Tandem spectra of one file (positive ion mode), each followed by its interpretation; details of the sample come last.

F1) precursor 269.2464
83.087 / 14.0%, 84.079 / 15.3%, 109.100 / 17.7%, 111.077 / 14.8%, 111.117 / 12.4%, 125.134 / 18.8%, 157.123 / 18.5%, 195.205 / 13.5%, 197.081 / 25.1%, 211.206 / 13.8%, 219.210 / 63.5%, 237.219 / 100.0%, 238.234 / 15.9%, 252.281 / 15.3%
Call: Neutral losses: CH4O to 237.219. Small ions: 157.123 C9H17O2+, 111.117 C8H15+, 83.087 C6H11+. RT 492 s.

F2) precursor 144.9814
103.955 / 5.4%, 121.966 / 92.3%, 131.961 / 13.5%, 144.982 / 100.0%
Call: Reads as inorganic or metal-containing ion. RT 493 s.

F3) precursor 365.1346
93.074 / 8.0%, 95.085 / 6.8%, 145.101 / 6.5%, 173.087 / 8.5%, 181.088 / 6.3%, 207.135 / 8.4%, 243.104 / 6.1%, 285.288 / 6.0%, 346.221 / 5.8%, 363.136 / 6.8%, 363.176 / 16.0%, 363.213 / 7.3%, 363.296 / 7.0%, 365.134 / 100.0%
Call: Best ion formula, uncertain: C20H22NaO5+. This scan alone may not settle the call. RT 493 s.

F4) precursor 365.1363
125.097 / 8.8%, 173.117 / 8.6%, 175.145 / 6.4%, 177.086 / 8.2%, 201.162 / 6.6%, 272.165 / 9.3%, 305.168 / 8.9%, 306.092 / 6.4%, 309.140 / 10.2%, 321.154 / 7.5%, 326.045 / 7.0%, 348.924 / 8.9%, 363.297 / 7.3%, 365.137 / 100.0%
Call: Best ion formula, uncertain: C20H22NaO5+. This scan alone may not settle the call. RT 495 s.

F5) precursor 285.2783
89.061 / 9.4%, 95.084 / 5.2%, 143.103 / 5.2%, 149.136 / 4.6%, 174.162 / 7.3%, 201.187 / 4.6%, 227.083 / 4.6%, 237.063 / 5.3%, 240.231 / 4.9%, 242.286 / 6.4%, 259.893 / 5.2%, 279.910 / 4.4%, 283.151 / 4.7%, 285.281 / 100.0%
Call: Best ion formula, uncertain: C18H37O2+. RT 495 s.

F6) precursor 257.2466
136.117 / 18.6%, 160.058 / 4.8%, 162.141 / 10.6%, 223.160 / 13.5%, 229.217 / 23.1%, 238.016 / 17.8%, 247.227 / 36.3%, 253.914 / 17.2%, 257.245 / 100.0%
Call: Best ion formula, uncertain: C16H33O2+. RT 496 s.

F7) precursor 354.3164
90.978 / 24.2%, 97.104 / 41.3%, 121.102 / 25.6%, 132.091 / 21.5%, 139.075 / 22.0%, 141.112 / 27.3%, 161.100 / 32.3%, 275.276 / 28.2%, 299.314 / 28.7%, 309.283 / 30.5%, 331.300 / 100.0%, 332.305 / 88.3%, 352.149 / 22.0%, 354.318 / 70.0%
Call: Small ions: 121.102 C9H13+. RT 498 s.

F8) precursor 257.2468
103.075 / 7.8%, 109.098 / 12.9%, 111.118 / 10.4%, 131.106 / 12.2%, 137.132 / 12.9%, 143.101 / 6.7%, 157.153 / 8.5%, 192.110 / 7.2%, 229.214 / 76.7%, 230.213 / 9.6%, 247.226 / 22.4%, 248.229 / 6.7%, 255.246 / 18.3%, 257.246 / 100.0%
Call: The ion is C16H33O2+. This scan alone may not settle the call. RT 500 s.

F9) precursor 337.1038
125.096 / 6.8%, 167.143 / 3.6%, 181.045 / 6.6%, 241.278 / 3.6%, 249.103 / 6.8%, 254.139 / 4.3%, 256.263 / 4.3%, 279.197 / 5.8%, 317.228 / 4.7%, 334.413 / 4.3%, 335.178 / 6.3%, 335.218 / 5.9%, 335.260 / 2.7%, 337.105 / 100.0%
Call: Best ion formula, uncertain: C18H18NaO5+. This scan alone may not settle the call. RT 500 s.

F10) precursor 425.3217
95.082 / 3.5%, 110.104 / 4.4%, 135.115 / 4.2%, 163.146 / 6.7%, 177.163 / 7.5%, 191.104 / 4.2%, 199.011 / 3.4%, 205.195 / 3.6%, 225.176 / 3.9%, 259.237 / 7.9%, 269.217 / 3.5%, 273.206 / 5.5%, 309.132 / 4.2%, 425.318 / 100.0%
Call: Unassigned. RT 500 s.

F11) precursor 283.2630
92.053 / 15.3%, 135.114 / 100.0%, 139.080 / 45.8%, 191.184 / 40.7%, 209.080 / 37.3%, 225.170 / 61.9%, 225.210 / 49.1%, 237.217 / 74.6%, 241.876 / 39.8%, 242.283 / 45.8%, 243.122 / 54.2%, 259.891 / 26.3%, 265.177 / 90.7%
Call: The ion is C18H35O2+. This scan alone may not settle the call. Much of the strong signal is not assigned to this ion. RT 503 s.

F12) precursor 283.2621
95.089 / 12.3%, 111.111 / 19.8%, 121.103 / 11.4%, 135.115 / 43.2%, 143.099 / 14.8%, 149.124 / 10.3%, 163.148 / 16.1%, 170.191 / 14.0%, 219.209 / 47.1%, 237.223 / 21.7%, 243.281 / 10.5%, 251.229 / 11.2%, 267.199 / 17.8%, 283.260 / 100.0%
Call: Not annotated. RT 504 s.

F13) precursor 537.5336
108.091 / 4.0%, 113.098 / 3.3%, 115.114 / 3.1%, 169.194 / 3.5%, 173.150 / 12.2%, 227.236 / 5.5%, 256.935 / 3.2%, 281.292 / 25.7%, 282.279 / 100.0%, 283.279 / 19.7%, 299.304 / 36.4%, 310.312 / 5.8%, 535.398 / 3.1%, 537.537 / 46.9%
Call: [M+H]+ of C34H68N2O2; a weak lead is N-[2-(hexadecanoylamino)ethyl]hexadecanamide, CCCCCCCCCCCCCCCC(=O)NCCNC(=O)CCCCCCCCCCCCCCC or something close to it. This scan alone may not settle the call. RT 512 s.
Candidates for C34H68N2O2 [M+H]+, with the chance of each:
- N-[2-(hexadecanoylamino)ethyl]hexadecanamide, CCCCCCCCCCCCCCCC(=O)NCCNC(=O)CCCCCCCCCCCCCCC (59%)
- none of these (41%)
Peak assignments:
- 227.236 C15H31O+
- 282.279 C18H36NO+
- 299.304 C18H39N2O+
- 310.312 C20H40NO+
- 537.537 C34H69N2O2+ (precursor)

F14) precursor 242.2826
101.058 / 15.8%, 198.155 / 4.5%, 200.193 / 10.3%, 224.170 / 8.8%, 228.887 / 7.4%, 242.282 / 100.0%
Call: Best ion formula, uncertain: C16H36N+. RT 512 s.

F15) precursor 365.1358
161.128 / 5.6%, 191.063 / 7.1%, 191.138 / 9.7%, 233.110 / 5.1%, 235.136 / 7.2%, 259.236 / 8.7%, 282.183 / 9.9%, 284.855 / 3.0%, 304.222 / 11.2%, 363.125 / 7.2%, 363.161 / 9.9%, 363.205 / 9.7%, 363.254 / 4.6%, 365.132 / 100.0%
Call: Best ion formula, uncertain: C20H22NaO5+. Another ion of the same compound would help confirm this. RT 513 s.

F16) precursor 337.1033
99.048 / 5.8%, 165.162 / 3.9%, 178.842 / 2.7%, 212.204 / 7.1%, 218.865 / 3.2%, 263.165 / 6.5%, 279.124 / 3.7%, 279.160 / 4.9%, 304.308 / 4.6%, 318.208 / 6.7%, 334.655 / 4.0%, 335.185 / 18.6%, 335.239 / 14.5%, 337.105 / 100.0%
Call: Best ion formula, uncertain: C18H18NaO5+. This scan alone may not settle the call. RT 514 s.

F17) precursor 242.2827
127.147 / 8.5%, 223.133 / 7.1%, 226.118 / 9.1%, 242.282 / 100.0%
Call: Best ion formula, uncertain: C16H36N+. RT 515 s.

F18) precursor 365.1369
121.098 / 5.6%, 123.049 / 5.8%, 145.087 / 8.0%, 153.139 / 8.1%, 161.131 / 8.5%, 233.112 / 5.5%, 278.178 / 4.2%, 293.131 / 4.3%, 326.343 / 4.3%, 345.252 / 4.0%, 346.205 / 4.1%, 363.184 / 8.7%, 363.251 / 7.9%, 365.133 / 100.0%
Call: Best ion formula, uncertain: C20H22NaO5+. Another ion of the same compound would help confirm this. RT 522 s.

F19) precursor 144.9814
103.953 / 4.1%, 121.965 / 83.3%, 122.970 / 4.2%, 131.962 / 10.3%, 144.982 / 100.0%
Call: Reads as inorganic or metal-containing ion. RT 524 s.

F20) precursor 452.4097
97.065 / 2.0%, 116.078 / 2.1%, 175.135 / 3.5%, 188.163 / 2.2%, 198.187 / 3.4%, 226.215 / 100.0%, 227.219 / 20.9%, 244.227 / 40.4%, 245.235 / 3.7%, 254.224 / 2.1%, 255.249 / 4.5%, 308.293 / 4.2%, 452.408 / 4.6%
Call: Best ion formula, uncertain: C28H54NO3+. RT 531 s.
Peak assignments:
- 226.215 C14H28NO+
- 244.227 C14H30NO2+
- 308.293 C20H38NO+
- 452.408 C28H54NO3+ (precursor)

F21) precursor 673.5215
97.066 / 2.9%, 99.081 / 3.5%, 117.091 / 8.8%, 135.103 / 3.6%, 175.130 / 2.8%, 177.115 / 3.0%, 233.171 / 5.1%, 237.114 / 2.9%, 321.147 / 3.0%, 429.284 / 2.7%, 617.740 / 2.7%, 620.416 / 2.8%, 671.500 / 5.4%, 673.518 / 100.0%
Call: Best ion formula, uncertain: C36H74NaO9+. Another ion of the same compound would help confirm this. RT 535 s.

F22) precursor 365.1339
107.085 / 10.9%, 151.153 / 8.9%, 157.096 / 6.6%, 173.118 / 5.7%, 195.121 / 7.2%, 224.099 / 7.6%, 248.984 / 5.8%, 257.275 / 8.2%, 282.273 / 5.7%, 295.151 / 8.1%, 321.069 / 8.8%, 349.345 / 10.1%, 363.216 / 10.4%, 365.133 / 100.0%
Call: Best ion formula, uncertain: C20H22NaO5+. This scan alone may not settle the call. RT 537 s.

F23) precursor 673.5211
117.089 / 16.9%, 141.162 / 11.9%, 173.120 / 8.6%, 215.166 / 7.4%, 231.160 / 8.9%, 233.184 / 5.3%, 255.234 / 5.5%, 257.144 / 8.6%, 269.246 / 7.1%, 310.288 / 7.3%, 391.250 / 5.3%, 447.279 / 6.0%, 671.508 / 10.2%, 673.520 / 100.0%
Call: Best ion formula, uncertain: C36H74NaO9+. Another ion of the same compound would help confirm this. RT 538 s.

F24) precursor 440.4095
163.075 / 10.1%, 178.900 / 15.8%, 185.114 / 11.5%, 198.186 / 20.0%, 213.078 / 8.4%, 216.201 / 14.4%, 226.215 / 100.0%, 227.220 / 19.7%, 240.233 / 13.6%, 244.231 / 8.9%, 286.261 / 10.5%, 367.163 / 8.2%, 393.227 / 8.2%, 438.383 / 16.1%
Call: Tentatively the lipid Cer 27:1;O2 (C27H53NO3, [M+H]+). RT 539 s.
Peak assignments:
- 198.186 C12H24NO+
- 226.215 C14H28NO+
- 240.233 C15H30NO+

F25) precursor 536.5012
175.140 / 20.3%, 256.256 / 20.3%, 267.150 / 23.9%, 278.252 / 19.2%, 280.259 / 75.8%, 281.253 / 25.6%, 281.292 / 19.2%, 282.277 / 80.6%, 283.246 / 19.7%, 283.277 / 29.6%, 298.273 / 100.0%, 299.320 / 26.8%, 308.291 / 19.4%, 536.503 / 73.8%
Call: Best ion formula, uncertain: C34H66NO3+. Much of the strong signal is not assigned to this ion. RT 541 s.

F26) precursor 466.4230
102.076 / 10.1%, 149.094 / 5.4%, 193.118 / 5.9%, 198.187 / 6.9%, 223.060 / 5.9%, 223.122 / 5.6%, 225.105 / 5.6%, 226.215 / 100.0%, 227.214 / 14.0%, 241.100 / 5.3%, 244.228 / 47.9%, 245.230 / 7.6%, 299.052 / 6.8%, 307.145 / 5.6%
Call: Candidate ion formulas, none certain: C29H56NO3+, score 0.24. RT 543 s.

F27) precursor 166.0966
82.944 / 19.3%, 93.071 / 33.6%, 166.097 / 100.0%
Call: Best ion formula, uncertain: C8H12N3O+. This scan alone may not settle the call. RT 545 s.
Peak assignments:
- 93.071 C7H9+ (loss of CH3N3O)
- 166.097 C8H12N3O+ (precursor)

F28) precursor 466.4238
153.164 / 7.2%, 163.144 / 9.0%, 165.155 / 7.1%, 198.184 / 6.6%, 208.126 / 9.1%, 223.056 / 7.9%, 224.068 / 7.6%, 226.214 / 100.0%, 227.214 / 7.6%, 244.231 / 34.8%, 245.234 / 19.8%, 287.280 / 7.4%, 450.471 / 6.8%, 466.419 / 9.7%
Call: Best ion formula, uncertain: C29H56NO3+. This scan alone may not settle the call. Much of the strong signal is not assigned to this ion. RT 546 s.

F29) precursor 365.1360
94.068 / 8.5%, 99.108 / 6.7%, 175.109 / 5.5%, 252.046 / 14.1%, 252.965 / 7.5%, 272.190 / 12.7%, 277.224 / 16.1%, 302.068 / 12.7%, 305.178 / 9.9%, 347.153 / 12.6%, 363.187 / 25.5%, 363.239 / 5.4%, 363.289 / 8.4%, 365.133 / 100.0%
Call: Best ion formula, uncertain: C20H22NaO5+. This scan alone may not settle the call. RT 548 s.

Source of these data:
Organism or sample type: Homo sapiens
Instrument: maXis
Preparation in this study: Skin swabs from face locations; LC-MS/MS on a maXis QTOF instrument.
Sample metadata: material: facial skin swab; time: end of washout, week 4; treatment: no cleanser (washout, water only)
Study: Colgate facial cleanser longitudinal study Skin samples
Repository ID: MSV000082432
